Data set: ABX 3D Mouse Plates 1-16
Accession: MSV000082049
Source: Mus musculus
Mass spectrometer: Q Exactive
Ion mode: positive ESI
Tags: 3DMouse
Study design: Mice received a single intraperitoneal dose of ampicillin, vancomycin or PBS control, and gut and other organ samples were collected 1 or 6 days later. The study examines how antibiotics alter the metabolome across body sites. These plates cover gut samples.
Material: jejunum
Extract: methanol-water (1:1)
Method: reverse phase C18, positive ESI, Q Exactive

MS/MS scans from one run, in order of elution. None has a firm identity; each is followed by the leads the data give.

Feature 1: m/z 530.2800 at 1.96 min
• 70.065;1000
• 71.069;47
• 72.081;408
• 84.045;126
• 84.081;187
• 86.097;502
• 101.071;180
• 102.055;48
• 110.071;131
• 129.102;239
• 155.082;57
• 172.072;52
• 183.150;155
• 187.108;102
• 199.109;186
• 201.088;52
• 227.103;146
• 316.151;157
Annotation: Small ions: 155.082 C7H11N2O2+, 110.071 C5H8N3+, 101.071 C4H9N2O+, 86.097 C5H12N+, 84.081 C5H10N+, 84.045 C4H6NO+, 72.081 C4H10N+, 70.065 C4H8N+.

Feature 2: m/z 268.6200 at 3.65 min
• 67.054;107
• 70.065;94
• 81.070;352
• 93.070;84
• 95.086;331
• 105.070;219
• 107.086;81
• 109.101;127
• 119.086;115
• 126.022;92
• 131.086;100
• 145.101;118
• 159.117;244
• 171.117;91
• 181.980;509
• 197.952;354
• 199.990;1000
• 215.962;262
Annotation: Small ions: 67.054 C5H7+.

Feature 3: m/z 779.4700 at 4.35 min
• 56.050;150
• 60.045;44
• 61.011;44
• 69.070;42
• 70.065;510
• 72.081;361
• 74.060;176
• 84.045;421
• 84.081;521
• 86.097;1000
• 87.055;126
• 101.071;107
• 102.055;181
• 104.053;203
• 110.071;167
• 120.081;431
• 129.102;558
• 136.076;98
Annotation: Small ions: 136.076 C8H10NO+, 120.081 C8H10N+, 110.071 C5H8N3+, 102.055 C4H8NO2+, 101.071 C4H9N2O+, 87.055 C3H7N2O+, 86.097 C5H12N+, 84.081 C5H10N+, 84.045 C4H6NO+, 74.060 C3H8NO+, 72.081 C4H10N+, 70.065 C4H8N+, 56.050 C3H6N+.

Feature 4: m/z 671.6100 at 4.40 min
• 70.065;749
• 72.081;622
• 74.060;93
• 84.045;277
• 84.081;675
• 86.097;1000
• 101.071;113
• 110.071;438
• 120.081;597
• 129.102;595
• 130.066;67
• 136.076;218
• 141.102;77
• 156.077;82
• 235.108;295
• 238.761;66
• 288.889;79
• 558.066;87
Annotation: Small ions: 156.077 C6H10N3O2+, 136.076 C8H10NO+, 120.081 C8H10N+, 110.071 C5H8N3+, 101.071 C4H9N2O+, 86.097 C5H12N+, 84.081 C5H10N+, 84.045 C4H6NO+, 74.060 C3H8NO+, 72.081 C4H10N+, 70.065 C4H8N+. Candidate ion formulas, none certain: C43H79N2O3+ (score 0.22, explains 77%).

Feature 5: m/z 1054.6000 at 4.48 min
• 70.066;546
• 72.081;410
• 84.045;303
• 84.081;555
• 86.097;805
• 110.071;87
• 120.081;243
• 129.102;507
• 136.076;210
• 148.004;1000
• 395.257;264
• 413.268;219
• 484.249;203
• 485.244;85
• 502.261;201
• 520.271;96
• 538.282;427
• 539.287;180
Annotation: Small ions: 136.076 C8H10NO+, 120.081 C8H10N+, 110.071 C5H8N3+, 86.097 C5H12N+, 84.081 C5H10N+, 84.045 C4H6NO+, 72.081 C4H10N+, 70.066 C4H8N+.

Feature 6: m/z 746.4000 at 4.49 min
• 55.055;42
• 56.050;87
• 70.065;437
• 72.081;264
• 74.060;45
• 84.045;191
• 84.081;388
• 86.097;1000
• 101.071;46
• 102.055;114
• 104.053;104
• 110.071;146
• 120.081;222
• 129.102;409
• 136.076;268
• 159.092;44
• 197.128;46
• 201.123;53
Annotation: Small ions: 136.076 C8H10NO+, 120.081 C8H10N+, 110.071 C5H8N3+, 102.055 C4H8NO2+, 86.097 C5H12N+, 84.081 C5H10N+, 84.045 C4H6NO+, 72.081 C4H10N+, 70.065 C4H8N+, 56.050 C3H6N+. Candidate ion formulas, none certain: C40H57N3NaO9+ (score 0.16, explains 96%).

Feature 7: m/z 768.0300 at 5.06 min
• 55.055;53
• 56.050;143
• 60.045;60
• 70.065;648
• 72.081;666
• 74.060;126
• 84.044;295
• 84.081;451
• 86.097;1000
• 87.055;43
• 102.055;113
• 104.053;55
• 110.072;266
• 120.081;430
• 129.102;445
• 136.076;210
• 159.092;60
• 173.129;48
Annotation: Small ions: 159.092 C10H11N2+, 136.076 C8H10NO+, 120.081 C8H10N+, 110.072 C5H8N3+, 102.055 C4H8NO2+, 86.097 C5H12N+, 84.081 C5H10N+, 84.044 C4H6NO+, 74.060 C3H8NO+, 72.081 C4H10N+, 70.065 C4H8N+, 60.045 C2H6NO+, 56.050 C3H6N+, 55.055 C4H7+.

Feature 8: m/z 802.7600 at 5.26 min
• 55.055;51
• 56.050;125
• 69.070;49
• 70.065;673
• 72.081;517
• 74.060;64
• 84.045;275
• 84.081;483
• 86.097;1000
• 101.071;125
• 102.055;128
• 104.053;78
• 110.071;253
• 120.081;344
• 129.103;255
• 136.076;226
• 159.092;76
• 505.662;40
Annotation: Small ions: 159.092 C10H11N2+, 136.076 C8H10NO+, 120.081 C8H10N+, 110.071 C5H8N3+, 102.055 C4H8NO2+, 101.071 C4H9N2O+, 86.097 C5H12N+, 84.081 C5H10N+, 84.045 C4H6NO+, 74.060 C3H8NO+, 72.081 C4H10N+, 70.065 C4H8N+, 56.050 C3H6N+, 55.055 C4H7+.

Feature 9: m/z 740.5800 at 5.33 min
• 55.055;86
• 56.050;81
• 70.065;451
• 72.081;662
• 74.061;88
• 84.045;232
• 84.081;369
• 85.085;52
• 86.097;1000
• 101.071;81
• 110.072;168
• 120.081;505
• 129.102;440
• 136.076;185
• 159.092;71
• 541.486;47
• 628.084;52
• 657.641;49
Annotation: Small ions: 159.092 C10H11N2+, 136.076 C8H10NO+, 120.081 C8H10N+, 110.072 C5H8N3+, 101.071 C4H9N2O+, 86.097 C5H12N+, 84.081 C5H10N+, 84.045 C4H6NO+, 74.061 C3H8NO+, 72.081 C4H10N+, 70.065 C4H8N+, 56.050 C3H6N+, 55.055 C4H7+.

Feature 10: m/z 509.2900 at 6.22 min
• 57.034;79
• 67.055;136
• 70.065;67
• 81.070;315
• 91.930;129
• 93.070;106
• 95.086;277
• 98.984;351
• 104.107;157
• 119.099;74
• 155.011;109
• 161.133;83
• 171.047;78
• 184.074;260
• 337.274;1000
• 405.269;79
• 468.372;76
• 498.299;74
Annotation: Small ions: 161.133 C12H17+, 104.107 C5H14NO+, 95.086 C7H11+, 93.070 C7H9+, 81.070 C6H9+, 70.065 C4H8N+, 67.055 C5H7+, 57.034 C3H5O+.

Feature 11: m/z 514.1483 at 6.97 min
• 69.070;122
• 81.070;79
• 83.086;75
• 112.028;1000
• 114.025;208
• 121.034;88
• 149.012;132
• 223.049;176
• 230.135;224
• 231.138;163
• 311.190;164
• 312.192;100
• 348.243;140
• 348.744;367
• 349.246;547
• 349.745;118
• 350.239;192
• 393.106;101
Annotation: Small ions: 83.086 C6H11+, 81.070 C6H9+, 69.070 C5H9+.
